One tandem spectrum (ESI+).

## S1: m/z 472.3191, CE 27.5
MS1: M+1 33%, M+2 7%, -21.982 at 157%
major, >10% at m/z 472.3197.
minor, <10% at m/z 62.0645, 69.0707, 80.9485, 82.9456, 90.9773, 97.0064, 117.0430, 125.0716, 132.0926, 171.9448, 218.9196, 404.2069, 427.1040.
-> Low-mass fragments fit 125.0716 C6H9N2O+, 69.0707 C5H9+. Elutes at 393 s.

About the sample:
Organism: Homo sapiens
Instrument: Thermo Q Exactive Orbitrap
Preparation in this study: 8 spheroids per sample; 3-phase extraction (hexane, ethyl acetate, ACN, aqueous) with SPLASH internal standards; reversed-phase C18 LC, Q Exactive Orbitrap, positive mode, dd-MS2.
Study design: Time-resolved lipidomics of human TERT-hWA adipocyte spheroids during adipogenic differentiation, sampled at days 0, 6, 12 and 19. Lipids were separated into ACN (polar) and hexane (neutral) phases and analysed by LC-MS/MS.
Time: day 19
Material: Adipocyte spheroids
Method: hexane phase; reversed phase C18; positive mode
Treatment: adipogenic differentiation cocktail
Strain: TERT-hWA
Extract: hexane phase
Data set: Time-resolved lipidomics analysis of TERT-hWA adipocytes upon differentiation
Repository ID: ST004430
